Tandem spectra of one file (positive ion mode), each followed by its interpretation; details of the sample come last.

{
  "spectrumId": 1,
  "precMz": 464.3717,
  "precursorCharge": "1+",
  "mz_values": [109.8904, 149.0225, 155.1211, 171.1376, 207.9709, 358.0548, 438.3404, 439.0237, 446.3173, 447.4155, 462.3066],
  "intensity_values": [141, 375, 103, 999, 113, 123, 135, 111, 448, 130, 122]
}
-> Likely formula C28H46O4 ([M+NH4]+, ion C28H50NO4+). Retention 2366 s.

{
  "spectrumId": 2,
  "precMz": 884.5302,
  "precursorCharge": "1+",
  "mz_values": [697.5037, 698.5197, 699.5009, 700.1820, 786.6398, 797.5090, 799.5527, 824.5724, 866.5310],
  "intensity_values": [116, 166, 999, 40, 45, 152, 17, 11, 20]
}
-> Tentatively the lipid PI 38:6 (C47H79O13P, [M+H]+). What was isolated is the M+1 isotope of that ion. Estimated probability 0.57. Retention 2369 s.

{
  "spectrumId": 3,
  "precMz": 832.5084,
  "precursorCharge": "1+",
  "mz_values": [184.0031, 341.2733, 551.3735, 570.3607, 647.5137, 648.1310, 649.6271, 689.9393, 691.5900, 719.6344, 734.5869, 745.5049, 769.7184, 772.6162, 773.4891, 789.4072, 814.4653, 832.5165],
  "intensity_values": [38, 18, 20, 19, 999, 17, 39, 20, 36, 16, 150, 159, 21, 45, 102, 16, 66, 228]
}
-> Likely formula C46H74NO10P ([M+H]+, ion C46H75NO10P+). A better scan would help confirm this. Estimated probability 0.87. Retention 2371 s.
Peak assignments: 647.5137 = C40H72O4P+; 745.5049 = C43H72NO7P+•; 832.5165 = C46H75NO10P+ (precursor)

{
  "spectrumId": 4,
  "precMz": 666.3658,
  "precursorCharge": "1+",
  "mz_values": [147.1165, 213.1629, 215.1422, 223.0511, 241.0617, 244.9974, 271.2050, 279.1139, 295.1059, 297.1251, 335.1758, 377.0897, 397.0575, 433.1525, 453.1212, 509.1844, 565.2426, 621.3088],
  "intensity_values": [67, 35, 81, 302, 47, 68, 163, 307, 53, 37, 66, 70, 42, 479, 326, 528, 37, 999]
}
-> Mass differences fit C2H7N to 621.3088. Small ions: 147.1165 C11H15+. Formula candidates: C35H58NO7P2+ (97% of fragment height). Retention 2378 s.

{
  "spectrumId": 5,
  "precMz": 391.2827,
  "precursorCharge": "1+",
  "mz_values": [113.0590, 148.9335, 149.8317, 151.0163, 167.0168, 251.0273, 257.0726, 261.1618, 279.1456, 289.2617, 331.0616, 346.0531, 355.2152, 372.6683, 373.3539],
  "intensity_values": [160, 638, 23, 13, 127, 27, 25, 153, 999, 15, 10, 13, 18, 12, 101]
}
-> Tentative composition C24H39O4+. Some main peaks are unassigned, so the spectrum may be mixed. Retention 2382 s.

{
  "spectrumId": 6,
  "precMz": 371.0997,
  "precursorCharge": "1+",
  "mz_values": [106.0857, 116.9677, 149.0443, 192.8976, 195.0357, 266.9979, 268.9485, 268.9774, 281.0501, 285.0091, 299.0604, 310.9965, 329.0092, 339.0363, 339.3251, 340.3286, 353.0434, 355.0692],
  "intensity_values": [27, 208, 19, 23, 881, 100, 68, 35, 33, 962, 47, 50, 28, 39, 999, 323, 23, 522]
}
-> Likely siloxane background ion. A better scan would help confirm this. Estimated probability 0.93. Retention 2383 s.

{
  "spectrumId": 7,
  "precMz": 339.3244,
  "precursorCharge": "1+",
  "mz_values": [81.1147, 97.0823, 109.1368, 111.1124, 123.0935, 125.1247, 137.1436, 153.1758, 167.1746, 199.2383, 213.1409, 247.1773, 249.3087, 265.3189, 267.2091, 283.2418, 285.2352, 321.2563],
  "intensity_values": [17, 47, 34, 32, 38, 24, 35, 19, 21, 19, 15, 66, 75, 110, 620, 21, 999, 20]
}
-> The ion is C22H43O2+. A better scan would help confirm this. Some main peaks are unassigned, so the spectrum may be mixed. Retention 2385 s.

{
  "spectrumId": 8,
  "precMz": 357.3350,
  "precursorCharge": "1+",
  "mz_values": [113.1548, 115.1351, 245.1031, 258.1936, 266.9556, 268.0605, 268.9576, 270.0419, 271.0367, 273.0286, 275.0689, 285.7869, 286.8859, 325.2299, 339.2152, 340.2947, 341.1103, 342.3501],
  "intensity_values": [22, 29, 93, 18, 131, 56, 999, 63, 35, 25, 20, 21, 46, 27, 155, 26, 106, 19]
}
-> Tentative composition C22H45O3+. Another ion of the same compound would help confirm this. Some main peaks are unassigned, so the spectrum may be mixed. Retention 2387 s.

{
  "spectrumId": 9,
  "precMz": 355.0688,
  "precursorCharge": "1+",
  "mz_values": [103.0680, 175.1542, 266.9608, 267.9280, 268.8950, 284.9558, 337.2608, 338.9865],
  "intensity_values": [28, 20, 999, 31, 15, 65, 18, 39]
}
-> Likely inorganic or metal-containing ion. Estimated probability 0.65. Retention 2390 s.

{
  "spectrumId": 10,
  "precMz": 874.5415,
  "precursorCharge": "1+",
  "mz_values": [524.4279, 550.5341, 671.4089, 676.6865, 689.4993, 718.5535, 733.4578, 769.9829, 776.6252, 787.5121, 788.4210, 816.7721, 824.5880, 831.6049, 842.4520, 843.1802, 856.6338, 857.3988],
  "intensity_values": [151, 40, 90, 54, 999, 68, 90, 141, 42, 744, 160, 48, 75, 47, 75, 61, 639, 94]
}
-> Tentative composition C45H81NO13P+. Another ion of the same compound would help confirm this. Estimated probability 0.56. Retention 2392 s.
Peak assignments: 524.4279 = C31H58NO5+; 671.4089 = C32H64O12P+; 689.4993 = C41H69O8+; 718.5535 = C43H77NO5P+; 787.5121 = C42H76O11P+ (C3H5NO2 lost)

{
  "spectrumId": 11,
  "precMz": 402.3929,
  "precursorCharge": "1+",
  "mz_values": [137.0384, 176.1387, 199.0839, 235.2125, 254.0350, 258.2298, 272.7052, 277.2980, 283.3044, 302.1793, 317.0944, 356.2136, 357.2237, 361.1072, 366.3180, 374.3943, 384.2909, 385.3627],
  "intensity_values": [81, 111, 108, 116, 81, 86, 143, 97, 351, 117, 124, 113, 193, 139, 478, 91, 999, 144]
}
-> Tentative composition C24H52NO3+. Some main peaks are unassigned, so the spectrum may be mixed. Retention 2394 s.

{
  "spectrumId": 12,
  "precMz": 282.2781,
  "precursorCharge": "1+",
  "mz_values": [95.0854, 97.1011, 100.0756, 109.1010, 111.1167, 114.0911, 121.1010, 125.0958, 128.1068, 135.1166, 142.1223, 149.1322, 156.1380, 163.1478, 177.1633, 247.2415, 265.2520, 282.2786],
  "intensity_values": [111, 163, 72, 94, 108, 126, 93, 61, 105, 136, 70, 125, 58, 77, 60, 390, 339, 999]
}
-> Tentatively the lipid FA 18:1 amide (C18H35NO, [M+H]+). Estimated probability 0.50. Retention 2396 s.
Peak assignments: 95.0854 = C7H11+; 97.1011 = C7H13+; 100.0756 = C5H10NO+; 109.1010 = C8H13+; 111.1167 = C8H15+; 114.0911 = C6H12NO+; 121.1010 = C9H13+; 125.0958 = C8H13O+; 128.1068 = C7H14NO+; 135.1166 = C10H15+; 142.1223 = C8H16NO+; 149.1322 = C11H17+; 156.1380 = C9H18NO+; 247.2415 = C18H31+ (H2O + NH3 lost); 265.2520 = C18H33O+ (NH3 lost); 282.2786 = C18H36NO+ (precursor)

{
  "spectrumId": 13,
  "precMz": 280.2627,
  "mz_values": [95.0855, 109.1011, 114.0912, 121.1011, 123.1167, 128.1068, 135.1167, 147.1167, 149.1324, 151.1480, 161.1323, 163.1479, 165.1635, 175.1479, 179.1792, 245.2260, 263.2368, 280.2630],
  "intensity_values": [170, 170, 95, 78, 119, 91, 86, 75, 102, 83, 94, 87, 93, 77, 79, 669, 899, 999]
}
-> Probably FA 18:2 amide, C18H33NO, as [M+H]+. Estimated probability 0.81. Retention 2398 s.
Peak assignments: 95.0855 = C7H11+; 109.1011 = C8H13+; 114.0912 = C6H12NO+; 121.1011 = C9H13+; 123.1167 = C9H15+; 128.1068 = C7H14NO+; 135.1167 = C10H15+; 147.1167 = C11H15+; 149.1324 = C11H17+; 151.1480 = C11H19+; 163.1479 = C12H19+; 165.1635 = C12H21+; 179.1792 = C13H23+; 245.2260 = C18H29+ (H2O + NH3 lost); 263.2368 = C18H31O+ (NH3 lost); 280.2630 = C18H34NO+ (precursor)

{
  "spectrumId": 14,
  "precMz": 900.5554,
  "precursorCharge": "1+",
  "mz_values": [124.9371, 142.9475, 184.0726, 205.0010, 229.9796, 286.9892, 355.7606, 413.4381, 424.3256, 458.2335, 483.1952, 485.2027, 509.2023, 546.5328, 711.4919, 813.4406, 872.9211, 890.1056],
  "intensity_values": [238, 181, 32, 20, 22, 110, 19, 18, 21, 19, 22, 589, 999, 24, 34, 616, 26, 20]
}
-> Tentative composition C47H83NO13P+. Another ion of the same compound would help confirm this. Retention 2400 s.

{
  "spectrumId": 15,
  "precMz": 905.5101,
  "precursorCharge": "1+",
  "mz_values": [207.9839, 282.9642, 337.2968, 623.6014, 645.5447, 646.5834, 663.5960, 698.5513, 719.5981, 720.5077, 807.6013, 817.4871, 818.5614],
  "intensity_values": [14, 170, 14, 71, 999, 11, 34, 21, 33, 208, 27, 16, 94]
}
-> Likely formula C47H79O13P ([M+Na]+, ion C47H79NaO13P+). Class: Glycerophospholipids. A better scan would help confirm this. Estimated probability 0.91. Retention 2407 s.
Peak assignments: 645.5447 = C41H73O5+

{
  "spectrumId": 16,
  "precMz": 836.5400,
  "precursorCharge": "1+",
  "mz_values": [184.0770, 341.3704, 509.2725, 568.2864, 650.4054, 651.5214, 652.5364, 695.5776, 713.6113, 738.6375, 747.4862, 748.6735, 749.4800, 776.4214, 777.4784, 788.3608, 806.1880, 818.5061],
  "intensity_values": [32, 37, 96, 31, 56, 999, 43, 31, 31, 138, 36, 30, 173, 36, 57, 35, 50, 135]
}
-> Likely formula C46H78NO10P ([M+H]+, ion C46H79NO10P+). Class: Glycerophospholipids. A better scan would help confirm this. Estimated probability 0.93. Retention 2414 s.
Peak assignments: 749.4800 = C45H68NO6P+•; 818.5061 = C46H75O10P+•

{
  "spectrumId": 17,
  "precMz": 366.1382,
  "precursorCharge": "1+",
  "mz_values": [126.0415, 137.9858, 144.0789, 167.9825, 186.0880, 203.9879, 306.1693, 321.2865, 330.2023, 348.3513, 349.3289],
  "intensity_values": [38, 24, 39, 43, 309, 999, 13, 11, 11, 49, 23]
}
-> The ion is C14H24NO10+. A better scan would help confirm this. Some main peaks are unassigned, so the spectrum may be mixed. Retention 2418 s.

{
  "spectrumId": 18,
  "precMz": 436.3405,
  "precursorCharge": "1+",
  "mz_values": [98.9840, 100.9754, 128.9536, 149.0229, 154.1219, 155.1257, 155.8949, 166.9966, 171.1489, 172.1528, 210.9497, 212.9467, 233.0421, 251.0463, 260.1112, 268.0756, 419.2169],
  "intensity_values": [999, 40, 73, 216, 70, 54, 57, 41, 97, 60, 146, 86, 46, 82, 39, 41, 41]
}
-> Tentative composition C26H46NO4+. A better scan would help confirm this. Some main peaks are unassigned, so the spectrum may be mixed. Retention 2428 s.

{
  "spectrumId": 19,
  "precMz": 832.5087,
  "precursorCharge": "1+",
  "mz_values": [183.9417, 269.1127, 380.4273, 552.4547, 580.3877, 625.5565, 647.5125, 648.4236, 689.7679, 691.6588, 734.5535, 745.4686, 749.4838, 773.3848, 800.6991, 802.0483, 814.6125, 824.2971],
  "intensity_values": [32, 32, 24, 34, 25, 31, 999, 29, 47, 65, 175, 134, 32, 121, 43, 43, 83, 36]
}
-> Tentative composition C46H75NO10P+. Class: Glycerophospholipids. Estimated probability 0.74. Retention 2432 s.
Peak assignments: 647.5125 = C40H72O4P+

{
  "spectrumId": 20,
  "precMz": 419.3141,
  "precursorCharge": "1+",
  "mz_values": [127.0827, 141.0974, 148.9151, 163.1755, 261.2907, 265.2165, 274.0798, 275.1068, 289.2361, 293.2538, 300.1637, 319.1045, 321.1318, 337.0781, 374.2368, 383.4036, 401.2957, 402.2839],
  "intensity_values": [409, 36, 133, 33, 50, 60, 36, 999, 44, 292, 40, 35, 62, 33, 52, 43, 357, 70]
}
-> The ion is C26H43O4+. A better scan would help confirm this. Some main peaks are unassigned, so the spectrum may be mixed. Retention 2434 s.

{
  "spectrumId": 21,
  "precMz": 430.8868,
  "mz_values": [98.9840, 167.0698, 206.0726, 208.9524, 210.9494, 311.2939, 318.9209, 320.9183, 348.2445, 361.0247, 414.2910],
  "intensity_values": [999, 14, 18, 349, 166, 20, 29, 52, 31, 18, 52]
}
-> Likely inorganic or metal-containing ion. Estimated probability 0.80. Retention 2434 s.

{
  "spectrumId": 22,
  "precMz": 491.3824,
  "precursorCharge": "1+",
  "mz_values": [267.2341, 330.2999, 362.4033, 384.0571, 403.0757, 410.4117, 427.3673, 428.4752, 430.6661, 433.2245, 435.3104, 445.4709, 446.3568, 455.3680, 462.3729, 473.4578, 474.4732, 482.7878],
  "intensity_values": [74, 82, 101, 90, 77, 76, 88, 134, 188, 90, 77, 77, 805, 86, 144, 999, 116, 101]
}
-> Tentative composition C29H51N2O4+. A better scan would help confirm this. Some main peaks are unassigned, so the spectrum may be mixed. Retention 2437 s.

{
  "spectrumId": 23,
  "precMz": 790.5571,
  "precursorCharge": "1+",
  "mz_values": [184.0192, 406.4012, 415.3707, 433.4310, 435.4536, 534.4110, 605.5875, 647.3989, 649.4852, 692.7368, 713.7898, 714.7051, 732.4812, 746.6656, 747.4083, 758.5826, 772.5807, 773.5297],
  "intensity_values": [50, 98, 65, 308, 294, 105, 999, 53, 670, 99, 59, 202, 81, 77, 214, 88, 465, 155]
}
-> Tentative composition C42H81NO10P+. A better scan would help confirm this. Retention 2439 s.

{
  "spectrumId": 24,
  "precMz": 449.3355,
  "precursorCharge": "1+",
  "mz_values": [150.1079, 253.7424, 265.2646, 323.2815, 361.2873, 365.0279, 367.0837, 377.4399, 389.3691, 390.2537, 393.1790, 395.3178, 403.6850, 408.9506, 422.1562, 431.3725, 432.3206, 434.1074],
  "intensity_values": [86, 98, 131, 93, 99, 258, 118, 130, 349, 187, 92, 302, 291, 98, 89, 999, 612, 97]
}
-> Tentative composition C26H45N2O4+. A better scan would help confirm this. Retention 2444 s.

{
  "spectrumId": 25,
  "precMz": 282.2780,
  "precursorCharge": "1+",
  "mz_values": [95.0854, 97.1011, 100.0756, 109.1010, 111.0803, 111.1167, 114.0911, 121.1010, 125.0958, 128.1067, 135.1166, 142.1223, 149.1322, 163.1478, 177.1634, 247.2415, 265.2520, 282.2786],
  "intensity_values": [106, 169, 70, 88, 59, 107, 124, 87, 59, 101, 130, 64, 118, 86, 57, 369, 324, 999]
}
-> Tentatively the lipid FA 18:1 amide (C18H35NO, [M+H]+). Estimated probability 0.50. Retention 2461 s.
Peak assignments: 95.0854 = C7H11+; 97.1011 = C7H13+; 100.0756 = C5H10NO+; 109.1010 = C8H13+; 111.0803 = C7H11O+; 111.1167 = C8H15+; 114.0911 = C6H12NO+; 121.1010 = C9H13+; 125.0958 = C8H13O+; 128.1067 = C7H14NO+; 135.1166 = C10H15+; 142.1223 = C8H16NO+; 149.1322 = C11H17+; 247.2415 = C18H31+ (H2O + NH3 lost); 265.2520 = C18H33O+ (NH3 lost); 282.2786 = C18H36NO+ (precursor)

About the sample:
Organism or sample type: Mus musculus
MS platform: LTQ Orbitrap Velos
Preparation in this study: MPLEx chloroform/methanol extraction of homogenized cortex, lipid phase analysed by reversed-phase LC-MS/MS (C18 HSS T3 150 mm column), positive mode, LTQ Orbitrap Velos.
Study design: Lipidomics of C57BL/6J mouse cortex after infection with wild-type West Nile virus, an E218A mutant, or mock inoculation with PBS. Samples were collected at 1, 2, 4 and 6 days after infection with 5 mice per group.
Material: brain cortex
Method: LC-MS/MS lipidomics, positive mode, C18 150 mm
Strain: C57BL/6J
Time: 2 days
Extract: MPLEx chloroform/methanol, lipid phase
Treatment: wild-type West Nile virus
Data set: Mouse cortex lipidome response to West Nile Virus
